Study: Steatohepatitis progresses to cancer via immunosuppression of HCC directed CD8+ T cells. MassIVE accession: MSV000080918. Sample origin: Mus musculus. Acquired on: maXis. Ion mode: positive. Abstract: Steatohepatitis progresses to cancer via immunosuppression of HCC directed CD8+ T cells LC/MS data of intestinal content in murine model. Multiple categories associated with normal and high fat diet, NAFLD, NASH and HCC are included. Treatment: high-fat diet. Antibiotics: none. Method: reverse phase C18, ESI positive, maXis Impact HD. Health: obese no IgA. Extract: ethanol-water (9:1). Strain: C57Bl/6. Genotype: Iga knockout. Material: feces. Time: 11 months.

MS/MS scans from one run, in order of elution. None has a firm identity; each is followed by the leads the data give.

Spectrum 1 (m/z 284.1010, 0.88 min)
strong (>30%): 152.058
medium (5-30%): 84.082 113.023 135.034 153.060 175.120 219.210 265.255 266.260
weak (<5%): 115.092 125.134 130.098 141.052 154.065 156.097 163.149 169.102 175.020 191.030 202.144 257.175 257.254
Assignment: Ion C10H14N5O5+, likely [M+H]+ of C10H13N5O5; structure open.
Assigned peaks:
  84.082 C5H10N+
  113.023 C5H5O3+

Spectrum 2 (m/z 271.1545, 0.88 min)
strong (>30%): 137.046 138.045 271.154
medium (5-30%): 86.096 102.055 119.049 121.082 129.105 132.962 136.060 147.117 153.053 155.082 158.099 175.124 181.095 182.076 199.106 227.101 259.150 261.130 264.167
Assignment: By mass alone: 147.117 C11H15+, 86.096 C5H12N+.

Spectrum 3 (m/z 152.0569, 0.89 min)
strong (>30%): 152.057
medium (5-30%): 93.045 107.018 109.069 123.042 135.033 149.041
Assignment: Ion formula probably C5H6N5O+.

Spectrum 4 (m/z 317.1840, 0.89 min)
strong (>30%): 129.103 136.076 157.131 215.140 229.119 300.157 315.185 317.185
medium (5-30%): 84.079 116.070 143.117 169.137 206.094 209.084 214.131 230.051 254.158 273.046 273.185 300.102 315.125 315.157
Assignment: Mass differences fit NH3 to 300.157. By mass alone: 129.103 C6H13N2O+, 116.070 C5H10NO2+.

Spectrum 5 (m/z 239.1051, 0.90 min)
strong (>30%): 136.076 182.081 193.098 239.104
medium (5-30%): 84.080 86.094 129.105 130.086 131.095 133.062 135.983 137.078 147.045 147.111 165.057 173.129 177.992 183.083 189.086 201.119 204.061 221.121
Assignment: Likely Gly-Tyr, NCC(=O)NC(Cc1ccc(O)cc1)C(=O)O or a close isomer (C11H14N2O4, [M+H]+). A better scan would help confirm this.
Assigned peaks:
  84.080 C5H10N+
  130.086 C6H12NO2+
  133.062 C4H9N2O3+
  136.076 C8H10NO+
  147.045 C9H7O2+ loss of C2H8N2O2
  182.081 C9H12NO3+ loss of C2H3NO
  189.086 C7H13N2O4+ loss of C4H2
  193.098 C10H13N2O2+ loss of CH2O2
  239.104 precursor
Chance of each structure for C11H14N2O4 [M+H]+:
  Gly-Tyr, NCC(=O)NC(Cc1ccc(O)cc1)C(=O)O, p=45%
  NCC(=O)NC(Cc1cccc(O)c1)C(=O)O (in silico), p=3%
  something else, p=52%

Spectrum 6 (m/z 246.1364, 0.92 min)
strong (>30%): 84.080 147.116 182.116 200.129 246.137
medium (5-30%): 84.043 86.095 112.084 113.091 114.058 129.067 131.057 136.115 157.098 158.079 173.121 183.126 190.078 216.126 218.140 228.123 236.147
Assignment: Mass differences fit CO to 218.140, CH2O to 216.126. By mass alone: 84.080 C5H10N+. Commonly read as 84.080 (lysine or pipecolate immonium), though other structures fit.

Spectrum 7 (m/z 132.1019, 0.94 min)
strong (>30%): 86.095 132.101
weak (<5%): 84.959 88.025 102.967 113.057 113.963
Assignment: Ion formula C6H14NO2+; adduct and structure open. A better scan would help confirm this.

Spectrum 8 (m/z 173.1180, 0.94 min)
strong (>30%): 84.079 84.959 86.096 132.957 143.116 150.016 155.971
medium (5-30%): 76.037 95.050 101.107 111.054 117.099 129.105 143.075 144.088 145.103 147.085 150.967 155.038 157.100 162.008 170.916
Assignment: No annotation.

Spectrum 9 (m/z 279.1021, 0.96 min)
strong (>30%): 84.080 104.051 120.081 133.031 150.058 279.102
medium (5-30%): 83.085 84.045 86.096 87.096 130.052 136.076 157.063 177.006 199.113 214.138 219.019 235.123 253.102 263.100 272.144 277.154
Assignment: [M+H]+ of C10H18N2O5S; a weak lead is gamma-Glutamylmethionine, CSCCC(NC(=O)CCC(N)C(=O)O)C(=O)O or something close to it.
Assigned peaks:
  83.085 C6H11+
  84.045 C4H6NO+
  84.080 C5H10N+
  86.096 C5H12N+
  104.051 C7H6N+
  120.081 C8H10N+
  133.031 C5H9O2S+
  136.076 C8H10NO+
  150.058 C5H12NO2S+
  279.102 precursor
Chance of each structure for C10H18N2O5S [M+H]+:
  gamma-Glutamylmethionine, CSCCC(NC(=O)CCC(N)C(=O)O)C(=O)O, p=43%
  something else, p=57%

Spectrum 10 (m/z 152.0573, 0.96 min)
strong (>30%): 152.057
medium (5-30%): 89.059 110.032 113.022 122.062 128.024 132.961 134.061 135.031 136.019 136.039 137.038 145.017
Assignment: Ion formula C5H6N5O+; adduct and structure open.

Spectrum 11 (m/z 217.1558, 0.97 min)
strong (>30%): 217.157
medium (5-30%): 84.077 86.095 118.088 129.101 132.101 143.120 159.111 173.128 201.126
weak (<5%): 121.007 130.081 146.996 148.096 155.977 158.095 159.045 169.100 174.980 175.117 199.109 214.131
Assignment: By mass alone: 118.088 C5H12NO2+.

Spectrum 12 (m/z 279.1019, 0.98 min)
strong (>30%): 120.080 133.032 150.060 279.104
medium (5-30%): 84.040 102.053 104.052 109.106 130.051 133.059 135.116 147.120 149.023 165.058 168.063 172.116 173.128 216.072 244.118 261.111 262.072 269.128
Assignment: By mass alone: 130.051 C5H8NO3+.

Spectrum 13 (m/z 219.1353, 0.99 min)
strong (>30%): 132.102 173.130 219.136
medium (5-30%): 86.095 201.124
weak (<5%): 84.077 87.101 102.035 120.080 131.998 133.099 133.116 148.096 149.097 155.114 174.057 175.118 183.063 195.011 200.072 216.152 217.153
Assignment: Ion C9H19N2O4+, likely [M+H]+ of C9H18N2O4; structure open. A better scan would help confirm this.
Assigned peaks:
  86.095 C5H12N+
  102.035 C7H4N+
  120.080 C8H10N+ loss of CH9NO4
  132.102 C6H14NO2+ loss of C3H5NO2
  148.096 C6H14NO3+ loss of C3H5NO
  201.124 C9H17N2O3+ loss of H2O
  219.136 precursor
Chance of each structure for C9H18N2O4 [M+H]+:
  Serylleucine, CC(C)CC(NC(=O)C(N)CO)C(=O)O, p=18%
  CC(C)CC(NC(=O)C(O)CN)C(=O)O, p=4%
  something else, p=78%

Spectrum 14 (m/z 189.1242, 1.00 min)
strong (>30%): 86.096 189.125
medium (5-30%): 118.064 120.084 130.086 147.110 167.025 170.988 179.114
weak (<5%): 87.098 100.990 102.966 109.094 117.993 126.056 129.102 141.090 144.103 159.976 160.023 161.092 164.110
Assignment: Ion C8H17N2O3+, likely [M+H]+ of C8H16N2O3; structure open.
Assigned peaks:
  86.096 C5H12N+
  126.056 C6H8NO2+ loss of C2H9NO
  129.102 C6H13N2O+ loss of C2H4O2
  130.086 C6H12NO2+ loss of C2H5NO
  144.103 C7H14NO2+ loss of CH3NO
  161.092 C6H13N2O3+ loss of C2H4
  189.125 precursor

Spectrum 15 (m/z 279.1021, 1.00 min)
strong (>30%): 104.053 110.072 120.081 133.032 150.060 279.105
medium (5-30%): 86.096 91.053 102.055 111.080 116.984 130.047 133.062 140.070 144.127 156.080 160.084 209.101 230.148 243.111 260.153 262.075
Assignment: Mass differences fit NH3 to 262.075, C5H7NO3 to 150.060. By mass alone: 120.081 C8H10N+, 102.055 C4H8NO2+, 86.096 C5H12N+. Commonly read as 120.081 (phenylalanine immonium), 86.096 (leucine or isoleucine immonium), though other structures fit.

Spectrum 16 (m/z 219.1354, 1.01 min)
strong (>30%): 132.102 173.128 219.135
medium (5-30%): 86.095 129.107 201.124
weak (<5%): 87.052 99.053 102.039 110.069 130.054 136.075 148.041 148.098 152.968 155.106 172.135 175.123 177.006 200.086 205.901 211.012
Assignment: [M+H]+ of C9H18N2O4; a weak lead is Serylleucine, CC(C)CC(NC(=O)C(N)CO)C(=O)O or something close to it.
Assigned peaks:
  132.102 C6H14NO2+ loss of C3H5NO2
  136.075 C8H10NO+ loss of CH9NO3
  148.098 C6H14NO3+ loss of C3H5NO
  173.128 C8H17N2O2+ loss of CH2O2
  201.124 C9H17N2O3+ loss of H2O
  219.135 precursor
Chance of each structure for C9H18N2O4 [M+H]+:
  Serylleucine, CC(C)CC(NC(=O)C(N)CO)C(=O)O, p=32%
  CC(C)CC(NC(=O)C(O)CN)C(=O)O, p=5%
  Ser-Ile, CCC(C)C(NC(=O)C(N)CO)C(=O)O, p=3%
  something else, p=60%

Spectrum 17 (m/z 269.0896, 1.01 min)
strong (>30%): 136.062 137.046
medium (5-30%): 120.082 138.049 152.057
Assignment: Likely Inosine, O=c1nc[nH]c2c1ncn2C1OC(CO)C(O)C1O (C10H12N4O5, [M+H]+).
Assigned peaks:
  120.082 C8H10N+
  136.062 C4H10NO4+
  137.046 C5H5N4O+ (piece *n1cnc2c(=O)nc[nH]c21)
Chance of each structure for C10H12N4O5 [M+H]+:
  Inosine, O=c1nc[nH]c2c1ncn2C1OC(CO)C(O)C1O, p=89%
  something else, p=11%

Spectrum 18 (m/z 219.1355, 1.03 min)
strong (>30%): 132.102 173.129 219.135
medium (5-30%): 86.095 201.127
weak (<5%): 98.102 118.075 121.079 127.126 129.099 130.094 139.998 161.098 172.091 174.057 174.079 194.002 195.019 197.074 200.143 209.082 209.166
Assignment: Likely Serylleucine, CC(C)CC(NC(=O)C(N)CO)C(=O)O or a close isomer (C9H18N2O4, [M+H]+).
Assigned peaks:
  132.102 C6H14NO2+ loss of C3H5NO2
  173.129 C8H17N2O2+ loss of CH2O2
  219.135 precursor
Chance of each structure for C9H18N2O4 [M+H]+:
  Serylleucine, CC(C)CC(NC(=O)C(N)CO)C(=O)O, p=43%
  CC(C)CC(NC(=O)C(O)CN)C(=O)O, p=5%
  something else, p=52%

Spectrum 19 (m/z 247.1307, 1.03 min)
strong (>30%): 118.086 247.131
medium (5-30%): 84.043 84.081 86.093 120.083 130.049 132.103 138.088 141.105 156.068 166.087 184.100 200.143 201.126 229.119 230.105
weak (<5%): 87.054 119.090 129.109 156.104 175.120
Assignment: Ion C10H19N2O5+, likely [M+H]+ of C10H18N2O5; structure open.
Assigned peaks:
  84.043 C4H6NO+
  84.081 C5H10N+
  87.054 C3H7N2O+
  118.086 C5H12NO2+
  130.049 C5H8NO3+
  132.103 C6H14NO2+
  166.087 C9H12NO2+ loss of CH7NO3
  229.119 C10H17N2O4+ loss of H2O
  247.131 precursor
Chance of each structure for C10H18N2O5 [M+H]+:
  2-amino-5-[[(1S)-1-carboxybutyl]amino]-5-oxopentanoic acid, CCCC(NC(=O)CCC(N)C(=O)O)C(=O)O, p=31%
  gamma-glutamylvaline, CC(C)C(NC(=O)CCC(N)C(=O)O)C(=O)O, p=30%
  something else, p=39%

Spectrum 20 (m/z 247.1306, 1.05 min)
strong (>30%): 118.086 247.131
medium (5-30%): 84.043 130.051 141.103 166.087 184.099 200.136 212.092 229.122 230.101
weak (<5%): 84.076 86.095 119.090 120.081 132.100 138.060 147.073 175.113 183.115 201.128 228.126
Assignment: Ion C10H19N2O5+, likely [M+H]+ of C10H18N2O5; structure open.
Assigned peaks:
  118.086 C5H12NO2+
  120.081 C8H10N+
  141.103 C7H13N2O+
  166.087 C9H12NO2+ loss of CH7NO3
  212.092 C10H14NO4+ loss of H2O + NH3
  230.101 C10H16NO5+ loss of NH3
  247.131 precursor
Chance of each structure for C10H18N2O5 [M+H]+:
  2-amino-5-[[(1S)-1-carboxybutyl]amino]-5-oxopentanoic acid, CCCC(NC(=O)CCC(N)C(=O)O)C(=O)O, p=31%
  gamma-glutamylvaline, CC(C)C(NC(=O)CCC(N)C(=O)O)C(=O)O, p=26%
  something else, p=43%

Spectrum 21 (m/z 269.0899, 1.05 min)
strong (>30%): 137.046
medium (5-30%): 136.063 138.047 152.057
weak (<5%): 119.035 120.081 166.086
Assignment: Likely Inosine, O=c1nc[nH]c2c1ncn2C1OC(CO)C(O)C1O (C10H12N4O5, [M+H]+).
Assigned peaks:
  120.081 C8H10N+
  137.046 C5H5N4O+ (piece *n1cnc2c(=O)nc[nH]c21)
Chance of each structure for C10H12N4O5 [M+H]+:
  Inosine, O=c1nc[nH]c2c1ncn2C1OC(CO)C(O)C1O, p=88%
  something else, p=12%

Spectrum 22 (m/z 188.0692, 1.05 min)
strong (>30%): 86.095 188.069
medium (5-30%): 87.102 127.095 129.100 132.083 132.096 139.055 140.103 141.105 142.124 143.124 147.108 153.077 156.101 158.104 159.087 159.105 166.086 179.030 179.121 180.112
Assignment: Ion formula C9H11NNaO2+; adduct and structure open. Another ion of the same compound would help confirm this.
